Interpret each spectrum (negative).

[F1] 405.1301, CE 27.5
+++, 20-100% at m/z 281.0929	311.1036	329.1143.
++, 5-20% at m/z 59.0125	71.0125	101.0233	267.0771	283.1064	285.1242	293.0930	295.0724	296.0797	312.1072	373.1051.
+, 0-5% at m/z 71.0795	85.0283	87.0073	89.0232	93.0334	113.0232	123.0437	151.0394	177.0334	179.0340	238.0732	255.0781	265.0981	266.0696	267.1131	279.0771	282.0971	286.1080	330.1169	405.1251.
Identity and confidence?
Best ion formula, uncertain: C19H21N2O8-. Confidence 0.77.
Peak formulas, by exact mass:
  373.1051 C18H17N2O7- (CH4O lost)
  329.1143 C17H17N2O5- (C2H4O3 lost)
  311.1036 C17H15N2O4- (C2H6O4 lost)
  295.0724 C16H11N2O4-
  293.0930 C17H13N2O3-
  285.1242 C16H17N2O3-
  281.0929 C16H13N2O3-
  265.0981 C16H13N2O2-

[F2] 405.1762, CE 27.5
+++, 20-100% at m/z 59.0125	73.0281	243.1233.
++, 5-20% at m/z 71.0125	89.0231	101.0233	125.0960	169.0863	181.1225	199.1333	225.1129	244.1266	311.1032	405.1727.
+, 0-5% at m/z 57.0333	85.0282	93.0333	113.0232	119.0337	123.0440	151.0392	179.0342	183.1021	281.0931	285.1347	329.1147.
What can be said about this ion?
Likely formula C18H30O10 ([M-H]-, ion C18H29O10-).

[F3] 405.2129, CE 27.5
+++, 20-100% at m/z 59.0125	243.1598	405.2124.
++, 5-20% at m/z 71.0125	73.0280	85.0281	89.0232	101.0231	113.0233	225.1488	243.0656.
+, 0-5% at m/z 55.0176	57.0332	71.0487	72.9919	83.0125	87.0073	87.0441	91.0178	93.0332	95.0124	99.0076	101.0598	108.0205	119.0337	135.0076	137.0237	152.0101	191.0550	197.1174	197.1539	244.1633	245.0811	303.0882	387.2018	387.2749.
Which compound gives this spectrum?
Precursor loses C6H10O5 to 243.1598. Small ions: 108.0205 C4H2N3O-.

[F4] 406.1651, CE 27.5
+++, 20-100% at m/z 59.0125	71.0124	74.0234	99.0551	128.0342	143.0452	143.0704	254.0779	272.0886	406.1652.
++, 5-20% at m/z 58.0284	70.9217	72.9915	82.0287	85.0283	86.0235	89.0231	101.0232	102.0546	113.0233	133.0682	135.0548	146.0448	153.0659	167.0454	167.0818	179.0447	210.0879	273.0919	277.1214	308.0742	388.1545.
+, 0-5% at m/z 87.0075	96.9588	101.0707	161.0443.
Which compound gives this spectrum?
Ion formula C16H28N3O7S-; adduct and structure open.

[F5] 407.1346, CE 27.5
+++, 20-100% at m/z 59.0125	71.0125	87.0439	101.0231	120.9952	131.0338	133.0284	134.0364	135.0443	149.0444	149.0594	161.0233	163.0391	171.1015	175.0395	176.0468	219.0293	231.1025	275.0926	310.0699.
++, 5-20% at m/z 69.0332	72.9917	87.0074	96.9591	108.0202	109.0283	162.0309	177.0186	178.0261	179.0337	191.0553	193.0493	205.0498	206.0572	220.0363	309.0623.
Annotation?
Precursor loses C5H8O4 to 275.0926, C6H8O6 to 231.1025. Small ions: 162.0309 C7H4N3O2-, 108.0202 C4H2N3O-.

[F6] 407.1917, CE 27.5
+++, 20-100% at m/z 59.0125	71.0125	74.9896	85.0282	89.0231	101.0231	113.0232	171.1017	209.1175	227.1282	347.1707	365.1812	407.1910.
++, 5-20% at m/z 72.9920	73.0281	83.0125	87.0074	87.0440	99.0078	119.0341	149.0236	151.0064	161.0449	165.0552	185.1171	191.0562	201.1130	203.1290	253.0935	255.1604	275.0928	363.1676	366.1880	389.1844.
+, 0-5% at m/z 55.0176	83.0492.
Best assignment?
Precursor loses C2H2O to 365.1812, C2H4O2 to 347.1707, C6H12O6 to 227.1282.

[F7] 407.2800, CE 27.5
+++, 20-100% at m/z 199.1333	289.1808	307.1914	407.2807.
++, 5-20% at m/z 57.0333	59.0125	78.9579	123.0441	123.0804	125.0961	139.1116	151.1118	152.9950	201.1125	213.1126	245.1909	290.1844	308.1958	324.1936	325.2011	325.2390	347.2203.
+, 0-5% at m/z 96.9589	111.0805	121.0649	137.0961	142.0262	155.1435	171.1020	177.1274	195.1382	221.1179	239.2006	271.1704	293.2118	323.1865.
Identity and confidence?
Likely formula C24H40O5 ([M-H]-, ion C24H39O5-). Confidence 0.88.
Peak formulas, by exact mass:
  407.2807 C24H39O5- (precursor)
  325.2390 C19H33O4- (C5H6O lost)
  307.1914 C18H27O4-
  289.1808 C18H25O3-
  245.1909 C17H25O-

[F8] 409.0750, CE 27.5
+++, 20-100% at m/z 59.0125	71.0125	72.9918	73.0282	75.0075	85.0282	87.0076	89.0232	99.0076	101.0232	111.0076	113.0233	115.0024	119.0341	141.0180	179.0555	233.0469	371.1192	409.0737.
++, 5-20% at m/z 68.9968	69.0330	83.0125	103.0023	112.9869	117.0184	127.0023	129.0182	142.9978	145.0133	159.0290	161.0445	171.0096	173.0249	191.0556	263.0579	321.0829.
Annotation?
Likely magnesium adduct ion: MgC18H18O8Na-. Confidence 0.54.

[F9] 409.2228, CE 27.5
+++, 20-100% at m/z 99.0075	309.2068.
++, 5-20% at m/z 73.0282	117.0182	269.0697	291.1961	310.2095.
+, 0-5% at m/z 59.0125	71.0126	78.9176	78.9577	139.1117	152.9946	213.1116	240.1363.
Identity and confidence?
Ion formula C22H33O7-; adduct and structure open.

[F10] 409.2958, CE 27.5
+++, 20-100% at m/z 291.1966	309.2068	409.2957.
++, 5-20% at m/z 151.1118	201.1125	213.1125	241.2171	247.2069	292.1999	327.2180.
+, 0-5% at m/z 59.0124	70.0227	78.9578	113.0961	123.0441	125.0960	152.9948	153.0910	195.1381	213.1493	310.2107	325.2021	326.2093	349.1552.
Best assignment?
Likely formula C24H42O5 ([M-H]-, ion C24H41O5-). Confidence 0.71.
Peak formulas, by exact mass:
  409.2957 C24H41O5- (precursor)
  327.2180 C18H31O5- (C6H10 lost)
  291.1966 C18H27O3-
  247.2069 C17H27O-
  241.2171 C15H29O2-

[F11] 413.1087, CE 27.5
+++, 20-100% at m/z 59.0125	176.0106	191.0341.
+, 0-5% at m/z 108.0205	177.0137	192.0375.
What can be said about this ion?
Ranked ion formulas (unconfirmed): C20H18FN4O3S-, score 0.88. Top candidate: [M-H]- of C20H19FN4O3S.

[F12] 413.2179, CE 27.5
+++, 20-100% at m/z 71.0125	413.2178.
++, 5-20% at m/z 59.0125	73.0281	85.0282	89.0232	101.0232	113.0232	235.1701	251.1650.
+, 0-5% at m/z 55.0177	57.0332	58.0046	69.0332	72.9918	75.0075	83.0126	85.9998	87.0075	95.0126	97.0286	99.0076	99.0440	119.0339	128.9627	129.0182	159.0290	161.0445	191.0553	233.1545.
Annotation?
Best ion formula, uncertain: C21H33O8-. This spectrum alone may not be enough to confirm it.

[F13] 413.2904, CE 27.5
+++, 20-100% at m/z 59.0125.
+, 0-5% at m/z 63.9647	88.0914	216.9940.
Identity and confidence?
Likely formula C23H42O6 ([M-H]-, ion C23H41O6-).

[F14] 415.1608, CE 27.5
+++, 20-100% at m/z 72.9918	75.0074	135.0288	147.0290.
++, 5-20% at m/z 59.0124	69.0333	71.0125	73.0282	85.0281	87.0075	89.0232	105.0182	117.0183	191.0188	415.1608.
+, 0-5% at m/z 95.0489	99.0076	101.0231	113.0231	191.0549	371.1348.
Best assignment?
Best ion formula, uncertain: C19H27O10-.

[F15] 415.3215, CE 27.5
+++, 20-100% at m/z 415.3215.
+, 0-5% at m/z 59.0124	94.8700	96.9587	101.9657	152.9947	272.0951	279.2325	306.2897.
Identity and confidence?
Ion formula C27H43O3-; adduct and structure open.

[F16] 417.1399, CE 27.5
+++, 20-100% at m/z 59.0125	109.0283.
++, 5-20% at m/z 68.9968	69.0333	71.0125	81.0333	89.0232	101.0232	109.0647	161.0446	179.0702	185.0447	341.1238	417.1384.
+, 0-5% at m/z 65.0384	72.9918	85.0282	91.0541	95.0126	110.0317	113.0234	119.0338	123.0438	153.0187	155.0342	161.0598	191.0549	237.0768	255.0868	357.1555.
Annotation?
Likely formula C18H26O11 ([M-H]-, ion C18H25O11-).

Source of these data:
Source given for the study: Hydrangea macrophylla
Instrument: Q Exactive
Study: Reference metabolome of Hydrangea macrophylla, several tissues, redundant spectra removed
